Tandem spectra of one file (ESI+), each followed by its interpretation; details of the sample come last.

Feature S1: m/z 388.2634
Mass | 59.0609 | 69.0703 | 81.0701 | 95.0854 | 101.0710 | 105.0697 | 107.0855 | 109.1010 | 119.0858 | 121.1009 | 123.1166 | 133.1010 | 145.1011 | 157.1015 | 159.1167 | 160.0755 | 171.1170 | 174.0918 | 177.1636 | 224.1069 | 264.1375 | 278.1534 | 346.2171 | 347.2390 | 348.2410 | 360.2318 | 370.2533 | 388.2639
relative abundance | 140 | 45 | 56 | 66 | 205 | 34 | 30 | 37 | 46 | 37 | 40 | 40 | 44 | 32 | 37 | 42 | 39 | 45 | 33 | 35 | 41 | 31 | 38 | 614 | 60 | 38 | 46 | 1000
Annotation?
Best ion formula, uncertain: C27H34NO+. Another ion of the same compound would help confirm this. Eluted at 5.2 min.

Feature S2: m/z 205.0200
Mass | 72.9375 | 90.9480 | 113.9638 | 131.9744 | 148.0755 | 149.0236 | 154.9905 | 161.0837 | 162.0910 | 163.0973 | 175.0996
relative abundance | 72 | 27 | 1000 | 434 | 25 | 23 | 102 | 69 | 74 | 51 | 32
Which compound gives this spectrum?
Reads as inorganic or metal-containing ion. Eluted at 5.2 min.

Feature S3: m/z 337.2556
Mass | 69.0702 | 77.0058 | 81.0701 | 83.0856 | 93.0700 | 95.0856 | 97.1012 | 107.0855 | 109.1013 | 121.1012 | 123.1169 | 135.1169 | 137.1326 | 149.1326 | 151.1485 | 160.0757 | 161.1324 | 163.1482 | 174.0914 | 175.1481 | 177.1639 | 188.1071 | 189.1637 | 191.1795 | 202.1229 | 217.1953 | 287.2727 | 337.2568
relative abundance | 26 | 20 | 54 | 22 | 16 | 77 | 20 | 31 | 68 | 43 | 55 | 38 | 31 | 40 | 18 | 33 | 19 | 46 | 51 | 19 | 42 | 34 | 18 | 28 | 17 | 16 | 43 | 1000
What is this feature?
Tentative formulas, best first: C21H37OS+ (85% of fragment height). If C21H37OS+: assigned ions: 287.2727 C21H35+, 217.1953 C16H25+, 191.1795 C14H23+, 189.1637 C14H21+, 177.1639 C13H21+, 175.1481 C13H19+, 163.1482 C12H19+, 161.1324 C12H17+, 151.1485 C11H19+, 149.1326 C11H17+, 137.1326 C10H17+, 135.1169 C10H15+, 123.1169 C9H15+, 121.1012 C9H13+, 109.1013 C8H13+, 107.0855 C8H11+, 97.1012 C7H13+, 95.0856 C7H11+, 93.0700 C7H9+, 83.0856 C6H11+, 81.0701 C6H9+, 77.0058 C2H5OS+, 69.0702 C5H9+. Eluted at 5.2 min.

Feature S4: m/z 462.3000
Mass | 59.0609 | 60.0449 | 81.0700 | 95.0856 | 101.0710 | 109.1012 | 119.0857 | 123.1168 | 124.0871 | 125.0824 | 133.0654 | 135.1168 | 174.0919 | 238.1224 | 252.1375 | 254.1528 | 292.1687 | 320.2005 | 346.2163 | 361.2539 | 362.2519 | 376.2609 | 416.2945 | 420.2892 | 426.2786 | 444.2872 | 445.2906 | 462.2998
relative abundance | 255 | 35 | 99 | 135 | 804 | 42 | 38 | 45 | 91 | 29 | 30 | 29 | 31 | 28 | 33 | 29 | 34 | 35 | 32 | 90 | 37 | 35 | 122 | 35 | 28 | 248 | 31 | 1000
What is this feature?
Best ion formula, uncertain: C30H40NO3+. A better scan would help confirm this. Eluted at 5.2 min.

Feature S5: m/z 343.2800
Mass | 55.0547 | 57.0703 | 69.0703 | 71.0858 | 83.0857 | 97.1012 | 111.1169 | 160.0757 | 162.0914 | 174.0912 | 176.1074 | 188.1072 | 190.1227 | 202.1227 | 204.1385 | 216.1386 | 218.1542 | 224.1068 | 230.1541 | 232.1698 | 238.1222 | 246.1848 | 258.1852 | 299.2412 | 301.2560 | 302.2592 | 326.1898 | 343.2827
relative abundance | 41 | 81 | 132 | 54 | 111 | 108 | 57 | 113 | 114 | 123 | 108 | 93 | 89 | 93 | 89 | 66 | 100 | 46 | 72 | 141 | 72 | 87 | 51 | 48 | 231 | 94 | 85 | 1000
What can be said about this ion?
Low-mass fragments fit 111.1169 C8H15+, 97.1012 C7H13+, 83.0857 C6H11+, 71.0858 C5H11+, 69.0703 C5H9+, 57.0703 C4H9+, 55.0547 C4H7+. Eluted at 5.2 min.

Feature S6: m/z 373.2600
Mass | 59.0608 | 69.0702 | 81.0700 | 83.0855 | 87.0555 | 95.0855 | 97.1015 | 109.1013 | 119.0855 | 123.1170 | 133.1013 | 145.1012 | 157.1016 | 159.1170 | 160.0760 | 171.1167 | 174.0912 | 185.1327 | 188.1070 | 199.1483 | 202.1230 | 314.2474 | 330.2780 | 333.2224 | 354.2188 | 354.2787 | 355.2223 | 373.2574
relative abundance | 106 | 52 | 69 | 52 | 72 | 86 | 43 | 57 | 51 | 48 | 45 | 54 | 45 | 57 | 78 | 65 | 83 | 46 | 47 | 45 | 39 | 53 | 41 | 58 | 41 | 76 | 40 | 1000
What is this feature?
Best ion formula, uncertain: C20H37O6+. A better scan would help confirm this. Eluted at 5.2 min.

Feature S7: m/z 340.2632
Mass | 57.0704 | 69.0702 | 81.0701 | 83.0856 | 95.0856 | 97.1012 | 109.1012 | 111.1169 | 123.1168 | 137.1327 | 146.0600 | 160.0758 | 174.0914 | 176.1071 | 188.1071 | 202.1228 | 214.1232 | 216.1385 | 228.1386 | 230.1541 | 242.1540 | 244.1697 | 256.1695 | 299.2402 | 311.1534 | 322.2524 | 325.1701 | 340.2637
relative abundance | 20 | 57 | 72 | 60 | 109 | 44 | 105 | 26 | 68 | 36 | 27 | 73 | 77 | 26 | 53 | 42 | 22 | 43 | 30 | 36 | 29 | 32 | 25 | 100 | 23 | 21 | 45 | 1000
label | C4H9+ | C5H9+ | C6H9+ | C6H11+ | C7H11+ | C7H13+ | C8H13+ | C8H15+ | C9H15+ | C10H17+ | C9H8NO+ loss of C14H26 | C10H10NO+ loss of C13H24 | C11H12NO+ loss of C12H22 | C11H14NO+ loss of C12H20 | C12H14NO+ loss of C11H20 | C13H16NO+ loss of C10H18 | C14H16NO+ loss of C9H18 | C14H18NO+ loss of C9H16 | C15H18NO+ loss of C8H16 | C15H20NO+ loss of C8H14 | C16H20NO+ loss of C7H14 | C16H22NO+ loss of C7H12 | C17H22NO+ loss of C6H12 | - | - | C23H32N+ loss of H2O | - | C23H34NO+ (precursor)
Identity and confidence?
Best ion formula, uncertain: C23H34NO+. Another ion of the same compound would help confirm this. Eluted at 5.2 min.

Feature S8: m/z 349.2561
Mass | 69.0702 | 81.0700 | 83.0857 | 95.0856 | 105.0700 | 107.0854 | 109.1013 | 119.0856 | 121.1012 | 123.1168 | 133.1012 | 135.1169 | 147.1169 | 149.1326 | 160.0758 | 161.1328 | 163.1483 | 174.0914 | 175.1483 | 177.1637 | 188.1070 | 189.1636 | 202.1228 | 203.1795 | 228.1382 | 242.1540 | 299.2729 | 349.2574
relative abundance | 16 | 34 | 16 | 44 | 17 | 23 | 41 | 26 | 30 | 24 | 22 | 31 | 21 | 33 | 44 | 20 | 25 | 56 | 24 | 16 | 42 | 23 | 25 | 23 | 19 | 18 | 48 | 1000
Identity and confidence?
Low-mass fragments fit 163.1483 C12H19+, 161.1328 C12H17+, 149.1326 C11H17+, 147.1169 C11H15+, 135.1169 C10H15+, 133.1012 C10H13+, 123.1168 C9H15+, 121.1012 C9H13+, 119.0856 C9H11+, 109.1013 C8H13+, 107.0854 C8H11+, 105.0700 C8H9+, 95.0856 C7H11+, 83.0857 C6H11+, 81.0700 C6H9+, 69.0702 C5H9+. Eluted at 5.3 min.

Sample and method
Source given for the study: environmental samples
Acquired on: Q Exactive
Preparation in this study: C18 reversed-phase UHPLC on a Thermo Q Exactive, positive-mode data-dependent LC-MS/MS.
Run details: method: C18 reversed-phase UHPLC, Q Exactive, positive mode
Dataset: EMP 500 Metabolomics
